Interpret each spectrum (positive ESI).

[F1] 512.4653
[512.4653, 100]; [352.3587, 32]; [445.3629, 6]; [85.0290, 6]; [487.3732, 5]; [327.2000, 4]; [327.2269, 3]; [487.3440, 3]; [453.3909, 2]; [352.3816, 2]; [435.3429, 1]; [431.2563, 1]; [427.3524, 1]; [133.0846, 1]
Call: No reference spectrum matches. Formula candidates: C31H62NO4+ (38% of fragment height). Low-mass fragments fit 85.0290 C4H5O2+. Eluted at 321 s.

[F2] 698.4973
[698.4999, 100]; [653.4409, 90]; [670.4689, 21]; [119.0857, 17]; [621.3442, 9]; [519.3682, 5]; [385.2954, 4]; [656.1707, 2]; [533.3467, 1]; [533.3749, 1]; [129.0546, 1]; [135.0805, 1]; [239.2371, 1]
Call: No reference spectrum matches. Formula candidates: C42H68NO7+ (82% of fragment height). Mass differences fit C2H7N to 653.4409. Low-mass fragments fit 119.0857 C9H11+. Eluted at 328 s.

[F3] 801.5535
[219.1743, 100] C15H23O+; [801.5486, 75] C48H73N4O6+ (precursor); [784.5232, 47] C48H70N3O6+; [728.4622, 12] C44H62N3O6+; [220.1414, 11]; [220.2570, 10]; [203.1431, 9] C14H19O+; [219.8073, 7]; [220.0377, 6]; [219.7929, 6]; [798.9849, 5]; [220.0217, 4]; [219.9219, 3]; [566.3583, 3]
Call: [M+NH4]+ of C48H69N3O6; best candidate, uncertain: Irganox 3114, CC(C)(C)c1cc(Cn2c(=O)n(Cc3cc(C(C)(C)C)c(O)c(C(C)(C)C)c3)c(=O)n(Cc3cc(C(C)(C)C)c(O)c(C(C)(C)C)c3)c2=O)cc(C(C)(C)C)c1O. Class: Benzene and substituted derivatives. Estimated probability 0.66. Eluted at 341 s.
Candidates for C48H69N3O6 [M+NH4]+, with the chance of each: 66% Irganox 3114, CC(C)(C)c1cc(Cn2c(=O)n(Cc3cc(C(C)(C)C)c(O)c(C(C)(C)C)c3)c(=O)n(Cc3cc(C(C)(C)C)c(O)c(C(C)(C)C)c3)c2=O)cc(C(C)(C)C)c1O | 34% other

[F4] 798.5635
[754.5352, 100] C42H77NO8P+; [798.5602, 95] C44H81NO9P+ (precursor); [184.0728, 33] C5H15NO4P+; [391.2845, 14] C24H39O4+; [149.0222, 3]; [739.4801, 2]; [279.1583, 2]; [352.3541, 1]
Call: Tentatively the lipid PC 36:4;O (C44H80NO9P, [M+H]+). Estimated probability 0.61. Eluted at 334 s.

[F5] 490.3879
[478.3913, 100]; [391.2814, 45] C24H39O4+; [436.3405, 39] C26H46NO4+; [100.1115, 26] C6H14N+; [413.2584, 15]; [433.3258, 14]; [279.1591, 10] C16H23O4+; [437.2097, 7]; [417.3636, 7]; [359.9777, 7]; [478.2785, 4]; [417.1561, 4]; [336.1746, 3]; [478.3356, 2]
Call: Ion formula probably C30H52NO4+. This scan alone may not settle the call. Estimated probability 0.61. Eluted at 314 s.

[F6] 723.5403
[723.5396, 100] C39H77N2NaO6P+ (precursor); [664.4668, 25] C36H68NNaO6P+; [540.4744, 17]; [705.5518, 3]; [184.0730, 1]; [721.2266, 1]
Call: Tentatively the lipid SM 34:2;O2 (C39H77N2O6P, [M+Na]+). Estimated probability 0.56. Eluted at 317 s.

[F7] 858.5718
[858.5721, 100] C50H76N5O7+ (precursor); [817.5507, 36] C48H73N4O7+; [688.3949, 19] C40H54N3O7+; [59.0619, 6]; [800.5247, 5] C48H70N3O7+; [632.3304, 5] C36H46N3O7+; [744.4572, 5] C44H62N3O7+; [219.1734, 4] C15H23O+; [470.2261, 3] C25H32N3O6+; [526.2891, 3] C29H40N3O6+; [782.5687, 3]; [576.2707, 3] C32H38N3O7+; [163.1108, 2] C11H15O+; [179.1056, 1] C11H15O2+
Call: Ion formula probably C50H76N5O7+. Another ion of the same compound would help confirm this. Estimated probability 0.54. Eluted at 308 s.

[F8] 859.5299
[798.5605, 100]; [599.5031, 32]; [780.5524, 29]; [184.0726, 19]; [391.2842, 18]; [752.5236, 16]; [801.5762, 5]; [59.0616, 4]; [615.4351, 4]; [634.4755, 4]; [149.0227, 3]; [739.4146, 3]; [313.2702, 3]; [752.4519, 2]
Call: Ion formula probably C45H80O13P+. This scan alone may not settle the call. Eluted at 315 s.

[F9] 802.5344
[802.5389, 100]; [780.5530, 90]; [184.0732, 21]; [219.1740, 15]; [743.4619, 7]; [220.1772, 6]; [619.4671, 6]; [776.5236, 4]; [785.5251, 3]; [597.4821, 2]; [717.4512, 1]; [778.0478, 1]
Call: Ion formula probably C44H78NNaO8P+. This scan alone may not settle the call. Eluted at 336 s.

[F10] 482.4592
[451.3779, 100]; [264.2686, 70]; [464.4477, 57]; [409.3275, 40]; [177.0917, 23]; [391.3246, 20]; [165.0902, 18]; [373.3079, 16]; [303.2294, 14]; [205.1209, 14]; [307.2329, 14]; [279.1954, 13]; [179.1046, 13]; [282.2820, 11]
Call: Ion formula probably C30H60NO3+. Some main peaks are unassigned, so the spectrum may be mixed. Eluted at 334 s.

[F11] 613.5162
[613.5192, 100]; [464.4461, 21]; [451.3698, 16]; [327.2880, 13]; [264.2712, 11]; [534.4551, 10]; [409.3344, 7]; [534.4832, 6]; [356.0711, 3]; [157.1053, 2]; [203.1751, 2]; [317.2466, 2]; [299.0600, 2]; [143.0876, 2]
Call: Ion formula probably C40H69O4+. This scan alone may not settle the call. Eluted at 334 s.

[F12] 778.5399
[778.5381, 100] C44H77NO8P+ (precursor); [711.4917, 22] C40H72O8P+; [184.0728, 21] C5H15NO4P+; [413.2664, 8]; [776.0414, 1]
Call: C44H77NO8P+; most likely C44H76NO8P as [M+H]+. No structure assigned. Class: Glycerophospholipids. Estimated probability 0.82. Eluted at 326 s.

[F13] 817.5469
[817.5480, 100] C48H73N4O7+ (precursor); [782.5687, 42]; [688.3928, 34] C40H54N3O7+; [219.1736, 17] C15H23O+; [744.4573, 16] C44H62N3O7+; [758.5659, 13]; [632.3302, 11] C36H46N3O7+; [800.5185, 10] C48H70N3O7+; [184.0724, 9] C7H10N3O3+; [526.2885, 7] C29H40N3O6+; [470.2274, 7] C25H32N3O6+; [576.2701, 6] C32H38N3O7+; [163.1106, 5]; [179.1058, 5] C11H15O2+
Call: Ion formula probably C48H73N4O7+. This scan alone may not settle the call. Estimated probability 0.71. Eluted at 307 s.

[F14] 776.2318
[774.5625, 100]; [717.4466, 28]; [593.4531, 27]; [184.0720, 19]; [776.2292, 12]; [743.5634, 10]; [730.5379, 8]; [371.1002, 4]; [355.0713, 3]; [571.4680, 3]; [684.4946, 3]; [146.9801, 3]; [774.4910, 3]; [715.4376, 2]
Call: Likely siloxane background ion. This scan alone may not settle the call. Estimated probability 0.93. Eluted at 336 s.

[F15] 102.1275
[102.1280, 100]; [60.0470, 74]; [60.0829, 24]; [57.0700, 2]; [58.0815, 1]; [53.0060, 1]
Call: Ion formula probably C6H16N+. Eluted at 327 s.

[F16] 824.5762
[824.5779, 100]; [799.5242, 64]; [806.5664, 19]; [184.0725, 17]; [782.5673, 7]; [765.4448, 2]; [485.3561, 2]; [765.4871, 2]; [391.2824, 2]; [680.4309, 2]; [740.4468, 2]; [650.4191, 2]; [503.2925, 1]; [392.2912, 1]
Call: Ion formula probably C46H83NO9P+. This scan alone may not settle the call. Eluted at 323 s.

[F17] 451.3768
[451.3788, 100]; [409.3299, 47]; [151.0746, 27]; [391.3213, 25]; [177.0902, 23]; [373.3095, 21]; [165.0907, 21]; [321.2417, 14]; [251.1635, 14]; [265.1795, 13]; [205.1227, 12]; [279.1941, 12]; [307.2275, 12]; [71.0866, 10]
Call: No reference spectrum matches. Formula candidates: C28H51O4+ (88% of fragment height). Under C28H51O4+: fragments: 409.3299 C25H45O4+, 391.3213 C25H43O3+, 373.3095 C25H41O2+, 321.2417 C20H33O3+, 307.2275 C19H31O3+, 279.1941 C17H27O3+, 265.1795 C16H25O3+, 251.1635 C15H23O3+, 205.1227 C13H17O2+, 177.0902 C11H13O2+, 165.0907 C10H13O2+, 151.0746 C9H11O2+. Mass differences fit C3H6 to 409.3299. Eluted at 334 s.

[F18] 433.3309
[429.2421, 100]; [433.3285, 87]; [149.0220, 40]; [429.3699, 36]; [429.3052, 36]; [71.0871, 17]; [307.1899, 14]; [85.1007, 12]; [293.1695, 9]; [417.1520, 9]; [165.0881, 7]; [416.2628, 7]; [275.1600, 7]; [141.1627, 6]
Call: Ion formula C27H45O4+; adduct and structure open. This scan alone may not settle the call. Some main peaks are unassigned, so the spectrum may be mixed. Eluted at 309 s.

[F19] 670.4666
[653.4418, 100] C40H61O7+; [670.4686, 46] C40H64NO7+ (precursor); [621.3463, 45]; [119.0855, 28] C9H11+; [533.3496, 3]; [415.1788, 3]; [385.2953, 3]; [519.3672, 3]; [509.1857, 1]; [413.3221, 1]
Call: C40H64NO7+; most likely C40H60O7 as [M+NH4]+. No structure assigned. This scan alone may not settle the call. Estimated probability 0.74. Eluted at 328 s.
Candidates for C40H60O7 [M+NH4]+, with the chance of each: 30% CCCCCCCCCCCCCCCCCC(=O)OCC(O)C1OC(c2ccc(C)cc2)OC2COC(c3ccc(C)cc3)OC21 | 70% other

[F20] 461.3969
[429.3711, 100] C29H49O2+; [165.0901, 25] C10H13O2+; [461.3965, 15] C30H53O3+ (precursor); [177.0907, 6] C11H13O2+; [163.1115, 6] C11H15O+; [205.1215, 6] C13H17O2+; [401.3410, 5] C27H45O2+; [191.1051, 5] C12H15O2+; [149.0961, 4] C10H13O+; [419.3513, 4] C27H47O3+; [411.3623, 3]; [219.1357, 3]; [317.2513, 3]; [270.3161, 2]
Call: C30H53O3+; most likely C30H52O3 as [M+H]+. No structure assigned. Class: Prenol lipids. Estimated probability 0.90. Eluted at 330 s.
Candidates for C30H52O3 [M+H]+, with the chance of each: 25% COC1Cc2c(C)c(O)c(C)c(C)c2OC1(C)CCCC(C)CCCC(C)CCCC(C)C | 9% COCc1c(C)c(C)c(O)c2c1OC(C)(CCCC(C)CCCC(C)CCCC(C)C)CC2 | 6% COC12OC(C)(CCCC(C)CCCC(C)CCCC(C)C)CCC1=C(C)C(=O)C(C)=C2C | 60% other

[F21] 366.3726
[366.3737, 100] C24H48NO+ (precursor); [340.3566, 57] C22H46NO+; [349.3465, 16] C24H45O+; [331.3355, 6] C24H43+; [149.1328, 3] C11H17+; [135.1154, 3]; [83.0871, 2]; [121.1010, 2]; [69.0710, 2]; [125.0957, 1]; [163.1467, 1]; [268.2630, 1]; [57.0711, 1]; [212.1963, 1]
Call: Tentatively the lipid FA 24:1 amide (C24H47NO, [M+H]+). Estimated probability 0.60. Eluted at 327 s.

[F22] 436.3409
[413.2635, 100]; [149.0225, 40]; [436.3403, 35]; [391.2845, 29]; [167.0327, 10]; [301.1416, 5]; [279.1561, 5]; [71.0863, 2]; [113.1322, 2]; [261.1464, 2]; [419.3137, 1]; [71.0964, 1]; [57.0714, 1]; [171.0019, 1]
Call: Ion formula C26H46NO4+; adduct and structure open. This scan alone may not settle the call. Eluted at 327 s.

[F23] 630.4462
[630.4464, 100] C32H66NNaO7P+ (precursor); [571.3739, 28] C29H57NaO7P+; [458.4200, 13] C27H56NO4+; [104.1073, 3] C5H14NO+; [461.4045, 2]; [325.3106, 2] C21H41O2+; [425.3970, 2] C27H53O3+; [146.9812, 2] C2H5NaO4P+; [429.3728, 2]; [628.4303, 1]; [419.3439, 1]; [461.3102, 1]
Call: C32H66NNaO7P+; most likely C32H66NO7P as [M+Na]+. No structure assigned. Class: Glycerophospholipids. Estimated probability 0.78. Eluted at 311 s.

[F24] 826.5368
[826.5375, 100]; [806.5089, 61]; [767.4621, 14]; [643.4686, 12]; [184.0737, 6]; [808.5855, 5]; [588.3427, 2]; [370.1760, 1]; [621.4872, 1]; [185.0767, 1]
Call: Ion formula C46H78NNaO8P+; adduct and structure open. Eluted at 341 s.

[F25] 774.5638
[774.5633, 100] C42H81NO9P+ (precursor); [730.5325, 25] C40H77NO8P+; [743.5634, 22]; [184.0724, 20] C5H15NO4P+; [684.4910, 6] C38H71NO7P+; [560.4996, 5]; [727.5712, 2]; [711.5319, 1]; [715.4283, 1]; [756.5418, 1]; [754.5358, 1]
Call: Ion formula probably C42H81NO9P+. Class: Glycerophospholipids. Estimated probability 0.73. Eluted at 335 s.

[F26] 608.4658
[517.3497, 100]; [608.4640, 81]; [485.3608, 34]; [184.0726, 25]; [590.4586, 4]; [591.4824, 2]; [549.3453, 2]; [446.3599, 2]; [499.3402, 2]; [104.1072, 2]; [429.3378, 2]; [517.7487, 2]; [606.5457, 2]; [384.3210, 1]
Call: Ion formula probably C32H67NO7P+. Eluted at 307 s.

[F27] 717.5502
[717.5548, 100] C39H78N2O7P+ (precursor); [608.4638, 76] C32H67NO7P+; [184.0728, 61] C5H15NO4P+; [517.3498, 30]; [485.3581, 12]; [590.4534, 8] C32H65NO6P+; [517.3981, 3] C29H58O5P+; [485.3840, 3]; [591.4872, 2]; [429.3328, 2]; [489.3613, 2]; [616.1829, 1]; [125.0000, 1]; [573.4768, 1]
Call: Ion formula probably C39H78N2O7P+. This scan alone may not settle the call. Estimated probability 0.68. Eluted at 307 s.

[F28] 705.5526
[705.5522, 100] C38H78N2O7P+ (precursor); [184.0727, 70] C5H15NO4P+; [701.5569, 52]; [687.5391, 1]; [125.0001, 1]; [683.5426, 1]; [632.3284, 1]; [219.1734, 1]
Call: C38H78N2O7P+; most likely C38H77N2O7P as [M+H]+. No structure assigned. Estimated probability 0.80. Eluted at 317 s.

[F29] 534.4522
[264.2691, 100] C18H34N+; [451.3790, 70] C28H51O4+; [464.4450, 63] C30H58NO2+; [88.1124, 58] C5H14N+; [409.3257, 27]; [293.2124, 27] C18H29O3+; [283.1720, 19]; [252.2650, 16]; [482.4551, 16]; [265.1866, 16]; [482.4039, 15]; [482.3452, 13]; [264.2945, 12]; [373.3113, 9] C25H41O2+
Call: Ion formula probably C33H60NO4+. Estimated probability 0.52. Eluted at 334 s.

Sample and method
Species: Mus musculus
Sample: treatment: maternal Western high-fat diet, no BPA; time: 10 months; material: plasma
Title: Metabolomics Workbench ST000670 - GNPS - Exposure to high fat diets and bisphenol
